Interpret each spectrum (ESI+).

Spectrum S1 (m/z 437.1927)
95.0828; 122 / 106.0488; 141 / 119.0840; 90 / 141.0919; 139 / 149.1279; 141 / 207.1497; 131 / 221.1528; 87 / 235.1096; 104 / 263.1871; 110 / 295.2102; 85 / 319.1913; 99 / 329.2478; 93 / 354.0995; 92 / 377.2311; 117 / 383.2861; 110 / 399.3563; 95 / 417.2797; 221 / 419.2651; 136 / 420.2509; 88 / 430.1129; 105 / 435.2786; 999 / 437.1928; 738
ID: Tentative composition C24H30NaO6+. This scan alone may not settle the call. Much of the strong signal is not assigned to this ion. It comes off at 315 s.

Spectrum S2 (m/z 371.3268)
268.2638; 999 C17H34NO+ / 269.2664; 182 / 270.2711; 19 / 277.2192; 15 / 295.2244; 11 / 369.3130; 17 / 371.3279; 250 precursor
ID: Tentative composition C21H43N2O3+. It comes off at 316 s.

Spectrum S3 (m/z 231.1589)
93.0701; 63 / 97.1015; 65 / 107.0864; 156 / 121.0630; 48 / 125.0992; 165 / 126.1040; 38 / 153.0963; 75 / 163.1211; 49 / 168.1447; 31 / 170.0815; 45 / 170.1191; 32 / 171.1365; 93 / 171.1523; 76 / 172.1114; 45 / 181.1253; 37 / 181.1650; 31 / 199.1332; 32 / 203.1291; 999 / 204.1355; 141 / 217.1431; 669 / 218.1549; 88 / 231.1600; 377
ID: Tentative composition C12H23O4+. This scan alone may not settle the call. It comes off at 317 s.

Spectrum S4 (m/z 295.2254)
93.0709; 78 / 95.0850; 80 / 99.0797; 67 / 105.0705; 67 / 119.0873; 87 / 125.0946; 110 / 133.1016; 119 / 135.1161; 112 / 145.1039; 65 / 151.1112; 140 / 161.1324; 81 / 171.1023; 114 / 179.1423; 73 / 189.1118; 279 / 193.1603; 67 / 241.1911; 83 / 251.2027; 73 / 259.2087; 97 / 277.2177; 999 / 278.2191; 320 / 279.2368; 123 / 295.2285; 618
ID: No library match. No confident formula. Small ions: 161.1324 C12H17+, 135.1161 C10H15+, 133.1016 C10H13+, 105.0705 C8H9+, 95.0850 C7H11+. It comes off at 318 s.

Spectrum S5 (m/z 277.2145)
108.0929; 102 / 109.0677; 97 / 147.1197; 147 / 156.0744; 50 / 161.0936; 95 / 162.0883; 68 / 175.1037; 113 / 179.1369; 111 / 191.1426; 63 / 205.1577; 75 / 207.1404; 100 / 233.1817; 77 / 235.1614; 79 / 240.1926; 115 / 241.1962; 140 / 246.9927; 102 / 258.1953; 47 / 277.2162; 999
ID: Ion formula C18H29O2+; adduct and structure open. This scan alone may not settle the call. It comes off at 318 s.

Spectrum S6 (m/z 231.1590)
97.0982; 68 / 101.0569; 29 / 107.0908; 18 / 117.8816; 10 / 118.0924; 24 / 125.0945; 136 C8H13O+ / 135.0768; 39 / 139.0773; 34 / 149.0957; 29 / 153.0854; 23 / 167.1008; 23 / 171.1386; 38 / 182.1660; 31 / 185.1103; 31 / 199.1344; 29 / 203.1283; 999 C10H19O4+ (C2H4 lost) / 204.1321; 110 / 212.1333; 30 / 217.1427; 550 C11H21O4+ (CH2 lost) / 218.1445; 59 / 231.1575; 143 precursor
ID: Tentative composition C12H23O4+. This scan alone may not settle the call. It comes off at 319 s.
Possible structures for C12H22O4 [M+H]+ (probability): 0.13 9-O-ethyl 1-O-methyl nonanedioate, CCOC(=O)CCCCCCCC(=O)OC; 0.04 ethyl 5-acetyloxyoctanoate, CCCC(CCCC(=O)OCC)OC(C)=O; 0.83 none of these

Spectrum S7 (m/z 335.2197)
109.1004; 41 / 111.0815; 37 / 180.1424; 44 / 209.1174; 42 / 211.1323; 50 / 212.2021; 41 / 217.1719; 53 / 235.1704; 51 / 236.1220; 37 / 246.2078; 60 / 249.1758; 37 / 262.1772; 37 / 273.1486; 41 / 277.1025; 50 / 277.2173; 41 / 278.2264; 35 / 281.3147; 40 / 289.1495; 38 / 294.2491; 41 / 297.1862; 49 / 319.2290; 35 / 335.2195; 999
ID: Tentative composition C20H31O4+. This scan alone may not settle the call. It comes off at 319 s.

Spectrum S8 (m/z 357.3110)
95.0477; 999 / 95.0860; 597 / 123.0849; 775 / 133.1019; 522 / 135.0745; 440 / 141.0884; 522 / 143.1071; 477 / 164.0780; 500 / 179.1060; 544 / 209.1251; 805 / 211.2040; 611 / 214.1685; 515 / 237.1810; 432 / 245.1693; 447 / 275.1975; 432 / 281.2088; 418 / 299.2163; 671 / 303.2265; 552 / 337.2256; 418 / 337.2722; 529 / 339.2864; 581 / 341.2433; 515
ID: Tentative composition C20H41N2O3+. This scan alone may not settle the call. Much of the strong signal is not assigned to this ion. It comes off at 320 s.

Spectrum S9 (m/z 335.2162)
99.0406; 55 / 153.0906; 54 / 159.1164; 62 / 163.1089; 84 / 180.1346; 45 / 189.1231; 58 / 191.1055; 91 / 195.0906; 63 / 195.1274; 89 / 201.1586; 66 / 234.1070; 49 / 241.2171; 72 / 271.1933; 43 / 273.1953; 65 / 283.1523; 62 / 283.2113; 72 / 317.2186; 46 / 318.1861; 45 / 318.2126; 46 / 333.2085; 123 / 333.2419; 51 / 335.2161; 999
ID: Tentative composition C18H32NaO4+. This scan alone may not settle the call. It comes off at 321 s.

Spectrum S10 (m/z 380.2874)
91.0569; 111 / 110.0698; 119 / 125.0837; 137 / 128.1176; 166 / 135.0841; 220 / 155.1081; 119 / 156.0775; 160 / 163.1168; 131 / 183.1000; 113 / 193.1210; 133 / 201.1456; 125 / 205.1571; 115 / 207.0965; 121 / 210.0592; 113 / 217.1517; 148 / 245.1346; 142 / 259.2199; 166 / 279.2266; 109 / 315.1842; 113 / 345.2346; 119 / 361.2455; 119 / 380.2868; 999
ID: Tentative composition C21H38N3O3+. This scan alone may not settle the call. It comes off at 321 s.

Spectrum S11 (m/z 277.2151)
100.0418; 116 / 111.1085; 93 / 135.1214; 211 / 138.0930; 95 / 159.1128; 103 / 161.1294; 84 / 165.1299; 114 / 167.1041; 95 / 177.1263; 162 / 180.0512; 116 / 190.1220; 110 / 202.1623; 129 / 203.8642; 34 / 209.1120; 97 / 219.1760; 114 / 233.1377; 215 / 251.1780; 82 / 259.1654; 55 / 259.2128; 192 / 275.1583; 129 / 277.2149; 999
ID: Tentative composition C18H29O2+. This scan alone may not settle the call. It comes off at 321 s.

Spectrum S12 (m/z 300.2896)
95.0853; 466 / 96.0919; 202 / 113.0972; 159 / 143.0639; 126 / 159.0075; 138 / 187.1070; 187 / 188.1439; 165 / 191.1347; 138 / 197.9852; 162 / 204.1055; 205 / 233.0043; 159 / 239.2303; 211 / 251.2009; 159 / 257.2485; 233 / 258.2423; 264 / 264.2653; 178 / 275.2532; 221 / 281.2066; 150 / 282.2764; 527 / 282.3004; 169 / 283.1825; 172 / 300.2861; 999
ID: Ion C18H38NO2+, likely [M+H]+ of C18H37NO2; structure open. It comes off at 323 s.

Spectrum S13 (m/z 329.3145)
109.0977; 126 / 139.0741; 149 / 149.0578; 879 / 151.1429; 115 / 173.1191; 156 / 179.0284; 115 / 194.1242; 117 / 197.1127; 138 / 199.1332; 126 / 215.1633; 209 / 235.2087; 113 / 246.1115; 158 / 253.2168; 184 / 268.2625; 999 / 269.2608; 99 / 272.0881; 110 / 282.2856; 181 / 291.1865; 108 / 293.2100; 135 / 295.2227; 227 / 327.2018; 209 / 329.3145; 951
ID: Ion formula C19H41N2O2+; adduct and structure open. This scan alone may not settle the call. Much of the strong signal is not assigned to this ion. It comes off at 324 s.

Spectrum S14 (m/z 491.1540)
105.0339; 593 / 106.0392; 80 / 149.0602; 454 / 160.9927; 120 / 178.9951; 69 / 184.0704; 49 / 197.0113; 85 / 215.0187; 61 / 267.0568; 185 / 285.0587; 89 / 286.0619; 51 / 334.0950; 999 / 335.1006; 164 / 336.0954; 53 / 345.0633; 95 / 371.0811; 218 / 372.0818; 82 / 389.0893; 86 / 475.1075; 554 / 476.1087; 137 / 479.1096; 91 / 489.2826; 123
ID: Tentative composition C24H27O11+. This scan alone may not settle the call. Much of the strong signal is not assigned to this ion. It comes off at 326 s.

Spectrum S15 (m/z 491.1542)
105.0309; 291 / 107.0862; 64 C8H11+ / 149.0584; 196 C9H9O2+ / 150.0632; 67 / 160.9886; 167 / 179.0014; 60 / 215.0156; 66 / 219.1321; 64 / 249.0404; 54 / 267.0469; 83 C12H11O7+ / 285.0654; 132 / 334.0900; 999 / 335.0891; 87 / 336.0950; 56 / 371.0714; 207 C19H15O8+ / 372.0642; 52 / 389.0921; 61 / 454.2736; 81 / 475.0970; 328 / 476.0909; 72 / 476.1163; 84 / 489.2937; 77
ID: Tentative composition C24H27O11+. This scan alone may not settle the call. It comes off at 327 s.

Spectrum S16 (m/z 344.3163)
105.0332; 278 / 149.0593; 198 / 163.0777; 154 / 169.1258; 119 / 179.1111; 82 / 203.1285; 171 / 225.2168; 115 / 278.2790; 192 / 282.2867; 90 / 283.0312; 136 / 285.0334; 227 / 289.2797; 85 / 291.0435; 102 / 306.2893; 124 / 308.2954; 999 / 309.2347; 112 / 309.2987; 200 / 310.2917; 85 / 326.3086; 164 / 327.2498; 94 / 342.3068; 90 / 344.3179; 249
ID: Ion formula C20H42NO3+; adduct and structure open. It comes off at 328 s.

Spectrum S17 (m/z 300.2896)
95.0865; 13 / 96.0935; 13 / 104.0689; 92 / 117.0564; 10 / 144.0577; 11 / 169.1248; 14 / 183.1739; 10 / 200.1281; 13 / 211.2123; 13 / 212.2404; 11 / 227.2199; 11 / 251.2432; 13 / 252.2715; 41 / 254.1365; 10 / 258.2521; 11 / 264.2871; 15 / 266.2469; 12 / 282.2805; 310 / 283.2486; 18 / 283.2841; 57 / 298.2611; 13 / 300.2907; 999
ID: Ion C18H38NO2+, likely [M+H]+ of C18H37NO2; structure open. It comes off at 329 s.

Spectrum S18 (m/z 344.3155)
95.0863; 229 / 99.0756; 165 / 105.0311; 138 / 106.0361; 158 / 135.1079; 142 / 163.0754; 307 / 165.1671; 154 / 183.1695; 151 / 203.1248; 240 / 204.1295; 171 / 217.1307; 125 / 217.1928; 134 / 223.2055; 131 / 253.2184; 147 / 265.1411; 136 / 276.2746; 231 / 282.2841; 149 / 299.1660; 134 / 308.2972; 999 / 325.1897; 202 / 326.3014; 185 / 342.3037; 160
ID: Tentative composition C20H42NO3+. Much of the strong signal is not assigned to this ion. It comes off at 330 s.

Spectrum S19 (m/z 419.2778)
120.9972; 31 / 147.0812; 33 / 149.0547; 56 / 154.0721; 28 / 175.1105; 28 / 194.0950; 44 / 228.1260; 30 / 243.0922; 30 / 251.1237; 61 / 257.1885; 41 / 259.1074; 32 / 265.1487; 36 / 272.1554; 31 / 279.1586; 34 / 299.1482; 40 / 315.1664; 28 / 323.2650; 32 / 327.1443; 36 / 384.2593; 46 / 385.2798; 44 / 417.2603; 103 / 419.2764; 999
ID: Tentative composition C25H39O5+. This scan alone may not settle the call. It comes off at 330 s.

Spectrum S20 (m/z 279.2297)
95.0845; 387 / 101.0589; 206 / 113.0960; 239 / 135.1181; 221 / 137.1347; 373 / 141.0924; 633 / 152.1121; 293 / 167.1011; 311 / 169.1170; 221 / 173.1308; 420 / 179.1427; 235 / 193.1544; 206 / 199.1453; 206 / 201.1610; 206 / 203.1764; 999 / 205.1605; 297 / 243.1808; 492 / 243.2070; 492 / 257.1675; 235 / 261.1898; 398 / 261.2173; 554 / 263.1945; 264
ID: Tentative composition C18H31O2+. Much of the strong signal is not assigned to this ion. It comes off at 332 s.

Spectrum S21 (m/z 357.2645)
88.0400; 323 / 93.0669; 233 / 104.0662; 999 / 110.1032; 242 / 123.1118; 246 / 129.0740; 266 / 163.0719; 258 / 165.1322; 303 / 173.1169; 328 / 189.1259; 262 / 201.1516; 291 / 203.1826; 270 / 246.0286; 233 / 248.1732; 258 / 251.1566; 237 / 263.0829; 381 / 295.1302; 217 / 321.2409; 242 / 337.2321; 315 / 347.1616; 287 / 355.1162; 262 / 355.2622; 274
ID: Tentative composition C20H37O5+. This scan alone may not settle the call. Much of the strong signal is not assigned to this ion. It comes off at 334 s.

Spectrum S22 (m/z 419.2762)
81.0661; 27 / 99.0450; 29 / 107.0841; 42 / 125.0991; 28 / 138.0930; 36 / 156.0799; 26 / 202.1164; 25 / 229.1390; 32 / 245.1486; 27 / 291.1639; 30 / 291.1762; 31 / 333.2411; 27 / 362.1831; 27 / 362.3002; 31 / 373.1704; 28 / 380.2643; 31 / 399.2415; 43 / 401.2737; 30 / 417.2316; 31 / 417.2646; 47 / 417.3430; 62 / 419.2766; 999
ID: Tentative composition C25H39O5+. This scan alone may not settle the call. It comes off at 334 s.

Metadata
Organism: Homo sapiens
Mass spectrometer: maXis
Preparation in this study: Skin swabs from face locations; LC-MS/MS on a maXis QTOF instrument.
Study design: Skin swabs from the faces of 6 volunteers were profiled by MS/MS before and during daily use of a facial cleanser. Samples came from several face locations at a washout baseline and at several times after first use and after 2 weeks of use. The design tests how the cleanser changes the skin chemistry over time.
Time: day 1, 4 hours after first use
Treatment: Colgate facial cleanser
Material: facial skin swab
Dataset: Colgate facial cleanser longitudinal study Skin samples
Tags: Facial cleanser, skin, temporal
